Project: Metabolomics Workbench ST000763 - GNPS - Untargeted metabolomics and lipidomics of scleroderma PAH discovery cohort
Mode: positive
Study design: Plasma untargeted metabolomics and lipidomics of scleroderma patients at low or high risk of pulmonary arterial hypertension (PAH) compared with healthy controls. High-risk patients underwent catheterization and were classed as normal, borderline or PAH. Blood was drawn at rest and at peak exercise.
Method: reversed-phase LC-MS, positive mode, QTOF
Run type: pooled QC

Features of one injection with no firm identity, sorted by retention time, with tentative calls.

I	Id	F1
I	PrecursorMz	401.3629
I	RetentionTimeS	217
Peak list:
384.299 <0.024>
383.349 <1.000> C24H47O3+ (loss of H2O)
383.287 <0.023>
365.340 <0.356> C24H45O2+ (loss of 2 H2O)
365.309 <0.052>
341.097 <0.028>
271.205 <0.062>
257.239 <0.038>
239.237 <0.067> C16H31O+
239.191 <0.023>
229.189 <0.032>
207.207 <0.035>
189.134 <0.025>
179.178 <0.024>
177.128 <0.089> C12H17O+
149.098 <0.048>
147.116 <0.029>
131.088 <0.046>
127.113 <0.088>
119.087 <0.033>
109.102 <0.489>
107.086 <0.026>
97.068 <0.040>
95.086 <0.028>
89.115 <0.034>
88.114 <0.062>
81.071 <0.055>
67.057 <0.044>
-> Ion formula probably C24H49O4+. This ion alone may not settle the call.

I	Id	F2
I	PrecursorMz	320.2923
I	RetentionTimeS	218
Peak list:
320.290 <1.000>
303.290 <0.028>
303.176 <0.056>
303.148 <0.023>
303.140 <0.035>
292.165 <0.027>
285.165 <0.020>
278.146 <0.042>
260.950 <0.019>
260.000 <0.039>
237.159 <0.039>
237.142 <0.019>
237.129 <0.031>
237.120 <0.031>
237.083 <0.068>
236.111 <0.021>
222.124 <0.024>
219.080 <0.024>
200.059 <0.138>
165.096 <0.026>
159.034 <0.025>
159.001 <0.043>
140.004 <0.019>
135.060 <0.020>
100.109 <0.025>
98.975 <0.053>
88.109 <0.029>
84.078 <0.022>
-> Ion formula probably C19H39NNaO+. This ion alone may not settle the call.

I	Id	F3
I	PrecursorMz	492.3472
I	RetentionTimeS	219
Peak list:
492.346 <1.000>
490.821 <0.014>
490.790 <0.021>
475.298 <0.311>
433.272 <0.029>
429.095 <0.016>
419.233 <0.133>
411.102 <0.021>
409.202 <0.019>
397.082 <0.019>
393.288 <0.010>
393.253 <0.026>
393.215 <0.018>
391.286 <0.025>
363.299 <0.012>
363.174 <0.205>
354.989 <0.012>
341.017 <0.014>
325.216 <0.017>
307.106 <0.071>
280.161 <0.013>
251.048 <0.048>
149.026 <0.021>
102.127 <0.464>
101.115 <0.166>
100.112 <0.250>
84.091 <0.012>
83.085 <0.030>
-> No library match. No formula scored well. Low-mass fragments fit 102.127 C6H16N+, 100.112 C6H14N+, 83.085 C6H11+.

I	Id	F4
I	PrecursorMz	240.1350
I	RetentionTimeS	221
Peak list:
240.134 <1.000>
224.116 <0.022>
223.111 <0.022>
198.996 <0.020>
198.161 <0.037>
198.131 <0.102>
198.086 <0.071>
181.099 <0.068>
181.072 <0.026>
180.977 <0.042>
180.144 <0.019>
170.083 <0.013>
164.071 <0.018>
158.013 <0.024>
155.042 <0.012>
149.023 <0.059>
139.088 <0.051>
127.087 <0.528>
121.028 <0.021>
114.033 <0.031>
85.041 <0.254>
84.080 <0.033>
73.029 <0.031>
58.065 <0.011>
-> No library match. No formula scored well. Low-mass fragments fit 84.080 C5H10N+, 73.029 C3H5O2+.

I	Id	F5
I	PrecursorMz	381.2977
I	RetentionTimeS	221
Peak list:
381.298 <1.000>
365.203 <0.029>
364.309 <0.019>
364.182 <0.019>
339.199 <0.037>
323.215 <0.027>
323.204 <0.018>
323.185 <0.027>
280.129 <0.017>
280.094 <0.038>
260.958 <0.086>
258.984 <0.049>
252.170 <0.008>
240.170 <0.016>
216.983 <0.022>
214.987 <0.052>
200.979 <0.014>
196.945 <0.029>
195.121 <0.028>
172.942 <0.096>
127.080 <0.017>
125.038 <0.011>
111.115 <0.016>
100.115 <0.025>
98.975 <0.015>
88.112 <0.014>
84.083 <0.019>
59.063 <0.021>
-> Composition C21H42NaO4+; not identified further. This ion alone may not settle the call.

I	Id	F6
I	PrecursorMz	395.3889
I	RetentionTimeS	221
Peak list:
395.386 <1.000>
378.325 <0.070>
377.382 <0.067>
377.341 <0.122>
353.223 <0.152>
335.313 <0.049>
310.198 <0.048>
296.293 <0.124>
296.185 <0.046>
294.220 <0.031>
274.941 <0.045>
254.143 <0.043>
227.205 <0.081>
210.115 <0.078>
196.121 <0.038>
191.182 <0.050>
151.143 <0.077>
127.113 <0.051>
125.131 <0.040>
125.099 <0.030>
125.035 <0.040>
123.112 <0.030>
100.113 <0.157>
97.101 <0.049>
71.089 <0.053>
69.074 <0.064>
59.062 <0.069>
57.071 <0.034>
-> Composition C26H51O2+; not identified further. This scan alone may not settle the call.

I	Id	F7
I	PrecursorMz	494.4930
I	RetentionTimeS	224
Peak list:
494.488 <1.000> C32H64NO2+ (precursor)
492.809 <0.040>
477.405 <0.106>
477.386 <0.080>
477.371 <0.065>
477.308 <0.113>
476.351 <0.221>
476.335 <0.214>
459.378 <0.049>
459.356 <0.187>
459.338 <0.111>
451.311 <0.065>
435.349 <0.095>
434.306 <0.057>
431.402 <0.110>
420.330 <0.103>
407.244 <0.046>
374.263 <0.044>
365.180 <0.061>
340.358 <0.430> C22H46NO+
322.347 <0.901> C22H44N+
207.214 <0.039>
103.128 <0.049>
102.126 <0.118>
101.118 <0.070>
100.112 <0.385> C6H14N+
85.032 <0.039>
83.088 <0.078>
-> Ion formula probably C32H64NO2+. This scan alone may not settle the call.

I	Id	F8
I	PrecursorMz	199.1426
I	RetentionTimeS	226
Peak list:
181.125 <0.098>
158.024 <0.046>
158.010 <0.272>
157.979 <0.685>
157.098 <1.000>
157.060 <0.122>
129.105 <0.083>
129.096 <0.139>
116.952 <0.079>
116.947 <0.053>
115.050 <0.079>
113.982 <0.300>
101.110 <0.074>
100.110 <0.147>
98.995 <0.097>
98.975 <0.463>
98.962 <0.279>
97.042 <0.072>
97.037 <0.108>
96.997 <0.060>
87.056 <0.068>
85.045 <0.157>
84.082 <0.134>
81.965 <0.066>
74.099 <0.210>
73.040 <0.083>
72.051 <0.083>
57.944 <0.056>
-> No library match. No formula scored well.
